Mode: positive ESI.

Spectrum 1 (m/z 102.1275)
dominant (>70%): 102.128 [C6H16N+ (precursor)]. minor (10-30%): 59.061 74.096 [C4H12N+]. trace (<10%): 56.050 57.070 [C4H9+] 58.065 [C3H8N+] 60.064 72.081 [C4H10N+] 84.081 85.028.
Result: [M+H]+ of C6H15N; best candidate, uncertain: Triethylamine, CCN(CC)CC. Estimated probability 0.61. Eluted at 11.4 min.
Possible structures for C6H15N [M+H]+ (probability): 61% Triethylamine, CCN(CC)CC; 4% N,N-dimethylbutylamine, CCCCN(C)C; 3% hexylamine, CCCCCCN; 32% none of these

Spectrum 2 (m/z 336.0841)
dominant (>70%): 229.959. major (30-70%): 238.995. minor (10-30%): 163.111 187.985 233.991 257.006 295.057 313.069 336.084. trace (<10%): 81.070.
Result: Small ions: 81.070 C6H9+. No confident formula. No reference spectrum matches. Eluted at 11.3 min.

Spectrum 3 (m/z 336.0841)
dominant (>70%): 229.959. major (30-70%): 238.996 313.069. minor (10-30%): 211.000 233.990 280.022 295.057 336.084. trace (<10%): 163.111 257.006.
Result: Mass differences fit C4H8 to 280.022. No confident formula. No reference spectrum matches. Eluted at 11.5 min.

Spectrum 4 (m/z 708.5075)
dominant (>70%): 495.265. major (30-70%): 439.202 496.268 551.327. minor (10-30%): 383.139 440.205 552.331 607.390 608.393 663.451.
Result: Mass differences fit C2H7N to 663.451. Tentative formulas, best first: C46H66N3O3+, score 0.19. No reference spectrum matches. Eluted at 11.5 min.

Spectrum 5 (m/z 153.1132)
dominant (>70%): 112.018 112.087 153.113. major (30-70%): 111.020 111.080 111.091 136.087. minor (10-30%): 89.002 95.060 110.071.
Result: The ion is C7H13N4+. Eluted at 11.4 min.

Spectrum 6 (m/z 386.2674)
dominant (>70%): 214.107. major (30-70%): 170.117 [C9H16NO2+] 368.257 [C24H34NO2+] 386.268 [C24H36NO3+ (precursor)]. minor (10-30%): 173.132 [C13H17+] 191.179 [C14H23+] 196.132 [C11H18NO2+] 247.167. trace (<10%): 199.148 [C15H19+] 358.191.
Result: Likely formula C24H35NO3 ([M+H]+, ion C24H36NO3+). Estimated probability 0.90. Eluted at 11.4 min.

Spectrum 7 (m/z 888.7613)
dominant (>70%): 81.070 [C6H9+] 95.085 [C7H11+]. major (30-70%): 67.054 [C5H7+] 83.085 [C6H11+] 93.070 [C7H9+] 109.101 [C8H13+] 121.101 261.220 [C18H29O+] 575.504 [C37H67O4+] 597.484.
Result: Ion formula probably C55H102NO7+. Eluted at 11.4 min.

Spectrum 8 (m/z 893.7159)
dominant (>70%): 893.716 [C55H98NaO7+ (precursor)]. minor (10-30%): 67.054 [C5H7+] 69.070 [C5H9+] 81.070 [C6H9+] 93.070 [C7H9+] 95.085 [C7H11+] 109.101 [C8H13+] 121.101 277.216 [C18H29O2+] 613.482 [C39H65O5+].
Result: Likely formula C55H98O7 ([M+Na]+, ion C55H98NaO7+). Another ion of the same compound would help confirm this. Estimated probability 0.86. Eluted at 11.4 min.

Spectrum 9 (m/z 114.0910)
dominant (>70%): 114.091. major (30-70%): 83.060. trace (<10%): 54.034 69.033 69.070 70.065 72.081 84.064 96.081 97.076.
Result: Likely formula C6H11NO ([M+H]+, ion C6H12NO+). Eluted at 11.4 min.

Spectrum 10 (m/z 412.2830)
dominant (>70%): 214.107. major (30-70%): 182.117 [C10H16NO2+] 412.283 [C26H38NO3+ (precursor)]. minor (10-30%): 143.085 [C11H11+] 170.117 [C9H16NO2+] 213.163 [C16H21+] 394.273 [C26H36NO2+]. trace (<10%): 196.097 [C10H14NO3+] 225.163 [C17H21+] 231.174 [C16H23O+].
Result: The ion is C26H38NO3+. Estimated probability 0.99. Eluted at 11.4 min.

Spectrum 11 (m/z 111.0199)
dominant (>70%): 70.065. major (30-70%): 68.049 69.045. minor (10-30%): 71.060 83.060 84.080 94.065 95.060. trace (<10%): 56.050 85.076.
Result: No confident formula. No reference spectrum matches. Eluted at 11.2 min.

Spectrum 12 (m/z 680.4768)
dominant (>70%): 495.265 [C30H40O4P+]. major (30-70%): 439.202 [C26H32O4P+] 551.327 [C34H48O4P+] 607.389 [C38H56O4P+]. minor (10-30%): 383.139 [C22H24O4P+] 496.268 663.451 [C42H64O4P+]. trace (<10%): 57.070 [C4H9+ (*C(C)(C)C)] 440.205 552.331.
Result: [M+NH4]+ of C42H63O4P, probably Tris(2,4-di-tert-butylphenyl)phosphate, CC(C)(C)c1ccc(OP(=O)(Oc2ccc(C(C)(C)C)cc2C(C)(C)C)Oc2ccc(C(C)(C)C)cc2C(C)(C)C)c(C(C)(C)C)c1. Estimated probability 0.86. Eluted at 11.3 min.
Possible structures for C42H63O4P [M+NH4]+ (probability): 86% Tris(2,4-di-tert-butylphenyl)phosphate, CC(C)(C)c1ccc(OP(=O)(Oc2ccc(C(C)(C)C)cc2C(C)(C)C)Oc2ccc(C(C)(C)C)cc2C(C)(C)C)c(C(C)(C)C)c1; 14% none of these

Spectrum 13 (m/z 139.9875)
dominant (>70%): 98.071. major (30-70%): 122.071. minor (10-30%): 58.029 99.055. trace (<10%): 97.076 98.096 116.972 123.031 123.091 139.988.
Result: No confident formula. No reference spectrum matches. Eluted at 11.4 min.

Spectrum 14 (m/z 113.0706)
dominant (>70%): 83.060 [C4H7N2+]. minor (10-30%): 54.034 [C3H4N+] 69.033 [C4H5O+] 70.065 [C4H8N+] 96.081 113.071 [C5H9N2O+ (precursor)]. trace (<10%): 71.060 [C3H7N2+] 72.081 95.060 [C5H7N2+] 97.076.
Result: Likely formula C5H8N2O ([M+H]+, ion C5H9N2O+). Estimated probability 0.75. Eluted at 11.5 min.

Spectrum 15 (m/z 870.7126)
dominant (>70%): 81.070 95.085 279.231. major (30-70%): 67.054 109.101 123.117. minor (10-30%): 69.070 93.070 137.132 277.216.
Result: Small ions: 137.132 C10H17+, 123.117 C9H15+, 109.101 C8H13+, 95.085 C7H11+, 93.070 C7H9+, 81.070 C6H9+, 69.070 C5H9+, 67.054 C5H7+. No confident formula. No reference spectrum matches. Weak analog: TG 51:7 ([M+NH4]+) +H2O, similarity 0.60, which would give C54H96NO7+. Eluted at 11.4 min.

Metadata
Sample origin: Alternaria
Acquired on: Q Exactive
Material: fungal culture extract
Extract: ethyl acetate
Method: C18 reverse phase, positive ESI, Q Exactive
Time: 3 weeks
Dataset: Chemical and Genetic Fungal Diversity
Accession: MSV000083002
